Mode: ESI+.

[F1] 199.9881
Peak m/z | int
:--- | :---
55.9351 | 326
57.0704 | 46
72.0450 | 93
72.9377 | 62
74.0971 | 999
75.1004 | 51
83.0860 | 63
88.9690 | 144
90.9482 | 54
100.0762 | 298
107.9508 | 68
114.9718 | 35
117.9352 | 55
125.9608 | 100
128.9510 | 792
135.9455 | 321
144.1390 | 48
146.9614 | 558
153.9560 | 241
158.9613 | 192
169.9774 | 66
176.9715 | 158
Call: Likely inorganic or metal-containing ion. RT = 9.5 min

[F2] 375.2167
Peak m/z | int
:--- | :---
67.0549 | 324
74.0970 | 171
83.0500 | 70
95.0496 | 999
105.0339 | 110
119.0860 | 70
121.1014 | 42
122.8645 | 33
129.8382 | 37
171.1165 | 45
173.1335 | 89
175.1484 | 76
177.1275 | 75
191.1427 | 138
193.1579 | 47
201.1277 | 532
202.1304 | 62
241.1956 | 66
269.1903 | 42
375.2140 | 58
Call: [M+H-2H2O]+ of C22H34O7; a weak lead is Forskolin, C=CC1(C)CC(=O)C2(O)C(C)(O1)C(OC(C)=O)C(O)C1C(C)(C)CCC(O)C12C or something close to it. Class: Prenol lipids. RT = 9.4 min.
Structure candidates, most likely first: Forskolin, C=CC1(C)CC(=O)C2(O)C(C)(O1)C(OC(C)=O)C(O)C1C(C)(C)CCC(O)C12C as [M+H-2H2O]+ 0.36; C=CC1(C)CC(=O)C2(O)C(C)(O1)C(OC(C)=O)C=C1C(C)(C)CCC(O)C12C as [M+H-H2O]+ 0.14; Isoforskolin, C=CC1(C)CC(=O)C2(O)C(C)(O1)C(O)C(OC(C)=O)C1C(C)(C)CCC(O)C12C as [M+H-2H2O]+ 0.11; none of these 0.39
Fragment ions: 375.2140 C22H31O5+ precursor; 269.1903 C19H25O+; 241.1956 C18H25+; 201.1277 C14H17O+; 191.1427 C13H19O+; 177.1275 C12H17O+; 175.1484 C13H19+; 173.1335 C13H17+; 171.1165 C13H15+; 121.1014 C9H13+; 119.0860 C9H11+; 105.0339 C7H5O+; 95.0496 C6H7O+; 83.0500 C5H7O+; 67.0549 C5H7+

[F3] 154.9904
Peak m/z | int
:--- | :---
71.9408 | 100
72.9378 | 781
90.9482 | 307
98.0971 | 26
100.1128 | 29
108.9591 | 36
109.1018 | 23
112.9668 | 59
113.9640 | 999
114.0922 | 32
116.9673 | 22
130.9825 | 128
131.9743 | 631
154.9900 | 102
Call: Likely inorganic or metal-containing ion. RT = 9.5 min

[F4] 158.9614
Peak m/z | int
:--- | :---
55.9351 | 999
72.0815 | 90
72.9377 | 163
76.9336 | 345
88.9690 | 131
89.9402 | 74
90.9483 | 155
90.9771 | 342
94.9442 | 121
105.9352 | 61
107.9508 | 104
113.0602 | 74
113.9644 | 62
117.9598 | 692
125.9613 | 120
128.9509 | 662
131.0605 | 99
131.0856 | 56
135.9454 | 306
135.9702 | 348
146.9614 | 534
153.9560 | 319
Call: Likely inorganic or metal-containing ion. RT = 9.6 min

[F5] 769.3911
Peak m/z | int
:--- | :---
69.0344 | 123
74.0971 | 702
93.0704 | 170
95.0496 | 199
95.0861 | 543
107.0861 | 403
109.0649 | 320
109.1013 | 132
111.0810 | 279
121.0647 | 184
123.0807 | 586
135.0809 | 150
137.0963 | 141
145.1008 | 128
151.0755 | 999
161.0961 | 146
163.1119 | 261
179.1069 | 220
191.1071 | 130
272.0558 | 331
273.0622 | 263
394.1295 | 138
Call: [M+H]+ of C41H56N2O12; a weak lead is CCCNCc1c2c(O)c3c(O)c(C)c4c(c3c1O)C(=O)C(C)(OC=CC(OC)C(C)C(OC(C)=O)C(C)C(O)C(C)C(O)C(C)C=CC=C(C)C(=O)N2)O4 or something close to it. RT = 9.4 min.
Structure candidates for C41H56N2O12 [M+H]+, most likely first: CCN(CC)C(=O)COc1cc2c(O)c3c(O)c(C)c4c(c13)C(=O)C(C)(OC=CC(OC)C(C)C(O)C(C)C(O)C(C)C(O)C(C)C=CC=C(C)C(=O)N2)O4 0.29; CCCNCc1c2c(O)c3c(O)c(C)c4c(c3c1O)C(=O)C(C)(OC=CC(OC)C(C)C(OC(C)=O)C(C)C(O)C(C)C(O)C(C)C=CC=C(C)C(=O)N2)O4 0.07; none of these 0.64
Fragment ions: 394.1295 C22H20NO6+; 272.0558 C14H10NO5+; 191.1071 C12H15O2+; 179.1069 C11H15O2+; 163.1119 C11H15O+; 161.0961 C11H13O+; 151.0755 C9H11O2+; 145.1008 C11H13+; 137.0963 C9H13O+; 135.0809 C9H11O+; 123.0807 C8H11O+; 121.0647 C8H9O+; 111.0810 C7H11O+; 109.1013 C8H13+; 109.0649 C7H9O+; 107.0861 C8H11+; 95.0861 C7H11+; 95.0496 C6H7O+; 93.0704 C7H9+; 74.0971 C4H12N+; 69.0344 C4H5O+

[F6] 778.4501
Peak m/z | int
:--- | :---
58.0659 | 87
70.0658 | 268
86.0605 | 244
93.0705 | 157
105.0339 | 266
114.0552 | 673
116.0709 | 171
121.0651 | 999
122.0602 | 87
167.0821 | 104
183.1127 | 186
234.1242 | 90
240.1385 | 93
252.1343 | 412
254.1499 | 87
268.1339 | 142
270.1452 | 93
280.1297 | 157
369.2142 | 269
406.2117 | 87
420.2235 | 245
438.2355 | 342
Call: Small ions: 167.0821 C8H11N2O2+, 122.0602 C7H8NO+, 121.0651 C8H9O+, 116.0709 C5H10NO2+, 114.0552 C5H8NO2+, 93.0705 C7H9+, 86.0605 C4H8NO+. RT = 9.4 min

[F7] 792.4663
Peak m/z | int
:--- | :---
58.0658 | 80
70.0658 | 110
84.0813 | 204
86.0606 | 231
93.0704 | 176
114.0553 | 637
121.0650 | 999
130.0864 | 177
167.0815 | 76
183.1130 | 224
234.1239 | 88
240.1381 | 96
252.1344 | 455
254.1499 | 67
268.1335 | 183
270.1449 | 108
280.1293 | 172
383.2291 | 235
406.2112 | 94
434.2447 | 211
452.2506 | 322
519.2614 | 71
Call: Small ions: 167.0815 C8H11N2O2+, 130.0864 C6H12NO2+, 121.0650 C8H9O+, 114.0553 C5H8NO2+, 93.0704 C7H9+, 86.0606 C4H8NO+, 84.0813 C5H10N+. Commonly read as 84.0813 (lysine or pipecolate immonium), though other structures fit. RT = 9.5 min

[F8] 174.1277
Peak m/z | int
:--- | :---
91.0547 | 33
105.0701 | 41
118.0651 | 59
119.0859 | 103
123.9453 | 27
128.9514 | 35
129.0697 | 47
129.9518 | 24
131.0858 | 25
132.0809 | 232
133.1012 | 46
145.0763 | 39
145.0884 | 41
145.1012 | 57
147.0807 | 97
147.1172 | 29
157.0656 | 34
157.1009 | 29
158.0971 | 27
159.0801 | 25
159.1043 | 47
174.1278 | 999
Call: Likely formula C12H15N ([M+H]+, ion C12H16N+). RT = 9.4 min.
Structure candidates for C12H15N [M+H]+, most likely first: 2,2,4-Trimethyl-1,2-dihydroquinoline, CC1=CC(C)(C)Nc2ccccc21 0.15; C=C(C)C1CC=C(C)C(=CC#N)C1 0.04; 2-(2-propan-2-ylphenyl)propanenitrile, CC(C)c1ccccc1C(C)C#N 0.03; none of these 0.78
Fragment ions: 174.1278 C12H16N+ precursor; 159.1043 C11H13N+•; 158.0971 C11H12N+; 157.1009 C12H13+; 147.1172 C11H15+; 145.1012 C11H13+; 145.0884 C10H11N+•; 133.1012 C10H13+; 132.0809 C9H10N+; 131.0858 C10H11+; 129.0697 C10H9+; 119.0859 C9H11+; 118.0651 C8H8N+; 105.0701 C8H9+; 91.0547 C7H7+

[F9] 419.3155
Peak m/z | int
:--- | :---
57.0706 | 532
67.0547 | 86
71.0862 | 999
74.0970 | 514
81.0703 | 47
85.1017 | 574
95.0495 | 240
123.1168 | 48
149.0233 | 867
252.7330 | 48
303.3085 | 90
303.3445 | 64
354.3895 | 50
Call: Likely formula C26H42O4 ([M+H]+, ion C26H43O4+). Class: Benzene and substituted derivatives. RT = 9.6 min.
Structure candidates for C26H42O4 [M+H]+, most likely first: Diisononyl phthalate, CC(C)CCCCCCOC(=O)c1ccccc1C(=O)OCCCCCCC(C)C 0.30; Bis(3,5,5-trimethylhexyl) phthalate, CC(CCOC(=O)c1ccccc1C(=O)OCCC(C)CC(C)(C)C)CC(C)(C)C 0.05; bis(2,4-dimethylheptyl) benzene-1,2-dicarboxylate, CCCC(C)CC(C)COC(=O)c1ccccc1C(=O)OCC(C)CC(C)CCC 0.03; none of these 0.62
Fragment ions: 149.0233 C8H5O3+; 123.1168 C9H15+; 95.0495 C6H7O+; 85.1017 C6H13+; 81.0703 C6H9+; 71.0862 C5H11+; 67.0547 C5H7+; 57.0706 C4H9+

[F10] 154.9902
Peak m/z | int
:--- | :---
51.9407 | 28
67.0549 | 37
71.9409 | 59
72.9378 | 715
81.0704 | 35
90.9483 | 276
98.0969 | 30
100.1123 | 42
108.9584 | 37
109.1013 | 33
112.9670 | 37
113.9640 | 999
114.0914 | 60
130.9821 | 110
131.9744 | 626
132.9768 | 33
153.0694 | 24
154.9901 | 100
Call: Likely inorganic or metal-containing ion. RT = 9.4 min

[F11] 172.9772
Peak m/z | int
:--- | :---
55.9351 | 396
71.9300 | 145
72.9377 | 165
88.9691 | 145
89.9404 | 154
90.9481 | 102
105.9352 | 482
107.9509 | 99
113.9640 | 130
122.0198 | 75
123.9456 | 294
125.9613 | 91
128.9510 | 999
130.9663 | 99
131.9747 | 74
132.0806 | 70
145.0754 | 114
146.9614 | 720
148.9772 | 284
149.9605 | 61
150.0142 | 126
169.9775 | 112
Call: Likely inorganic or metal-containing ion. RT = 9.5 min

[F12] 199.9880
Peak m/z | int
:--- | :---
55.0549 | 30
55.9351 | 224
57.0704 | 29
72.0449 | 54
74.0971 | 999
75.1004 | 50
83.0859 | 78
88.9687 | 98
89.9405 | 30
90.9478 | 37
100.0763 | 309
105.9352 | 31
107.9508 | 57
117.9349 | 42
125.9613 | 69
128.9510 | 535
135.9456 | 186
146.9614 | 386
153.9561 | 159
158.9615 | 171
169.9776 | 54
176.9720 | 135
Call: Likely inorganic or metal-containing ion. RT = 9.6 min

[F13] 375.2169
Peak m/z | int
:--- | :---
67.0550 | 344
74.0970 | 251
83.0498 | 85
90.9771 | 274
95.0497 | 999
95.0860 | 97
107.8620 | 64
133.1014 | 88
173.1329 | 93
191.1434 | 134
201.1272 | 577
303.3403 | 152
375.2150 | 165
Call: [M+H-2H2O]+ of C22H34O7; a weak lead is Forskolin, C=CC1(C)CC(=O)C2(O)C(C)(O1)C(OC(C)=O)C(O)C1C(C)(C)CCC(O)C12C or something close to it. Class: Prenol lipids. RT = 9.5 min.
Structure candidates, most likely first: Forskolin, C=CC1(C)CC(=O)C2(O)C(C)(O1)C(OC(C)=O)C(O)C1C(C)(C)CCC(O)C12C as [M+H-2H2O]+ 0.30; Isoforskolin, C=CC1(C)CC(=O)C2(O)C(C)(O1)C(O)C(OC(C)=O)C1C(C)(C)CCC(O)C12C as [M+H-2H2O]+ 0.12; C=CC1(C)CC(=O)C2(O)C(C)(O1)C(OC(C)=O)C=C1C(C)(C)CCC(O)C12C as [M+H-H2O]+ 0.09; none of these 0.49
Fragment ions: 375.2150 C22H31O5+ precursor; 201.1272 C14H17O+; 191.1434 C13H19O+; 173.1329 C13H17+; 133.1014 C10H13+; 95.0860 C7H11+; 95.0497 C6H7O+; 83.0498 C5H7O+; 67.0550 C5H7+

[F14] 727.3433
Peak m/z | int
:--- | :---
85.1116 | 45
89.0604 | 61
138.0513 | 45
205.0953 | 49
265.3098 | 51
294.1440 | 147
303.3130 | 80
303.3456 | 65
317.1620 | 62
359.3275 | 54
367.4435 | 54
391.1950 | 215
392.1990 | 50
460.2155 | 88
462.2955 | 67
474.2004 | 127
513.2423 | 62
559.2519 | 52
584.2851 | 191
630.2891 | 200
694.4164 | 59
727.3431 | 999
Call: [M+Na]+ of C37H48N6O8; a weak lead is Antibiotic A-54556B, CC=CC=CC=CC(=O)NC(Cc1ccccc1)C(=O)NC1COC(=O)C2CCCN2C(=O)C(C)NC(=O)C(C)N(C)C(=O)C2CCCN2C1=O or something close to it. Class: Peptidomimetics. RT = 9.5 min.
Structure candidates for C37H48N6O8 [M+Na]+, most likely first: Antibiotic A-54556B, CC=CC=CC=CC(=O)NC(Cc1ccccc1)C(=O)NC1COC(=O)C2CCCN2C(=O)C(C)NC(=O)C(C)N(C)C(=O)C2CCCN2C1=O 0.56; none of these 0.44
Fragment ions: 727.3431 C37H48N6NaO8+ precursor; 630.2891 C32H41N5NaO7+; 584.2851 C31H39N5NaO5+; 559.2519 C26H35N6O8+; 205.0953 C9H14N2NaO2+

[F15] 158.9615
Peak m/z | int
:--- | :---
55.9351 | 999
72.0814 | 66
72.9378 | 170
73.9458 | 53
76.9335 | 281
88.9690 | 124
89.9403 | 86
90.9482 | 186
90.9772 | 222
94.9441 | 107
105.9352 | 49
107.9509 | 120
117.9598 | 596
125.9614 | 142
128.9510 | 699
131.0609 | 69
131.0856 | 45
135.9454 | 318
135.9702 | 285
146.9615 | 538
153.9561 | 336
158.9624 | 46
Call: Likely inorganic or metal-containing ion. RT = 9.5 min

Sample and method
Instrument: Q Exactive HF
Preparation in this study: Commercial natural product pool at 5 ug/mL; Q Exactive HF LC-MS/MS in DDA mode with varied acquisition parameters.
Dose: 5 ug/mL
Material: commercial natural products pool
Method: DDA, isolation window setting 2
Data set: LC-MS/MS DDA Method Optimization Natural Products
Tags: Natural compounds, Parameters, DDA
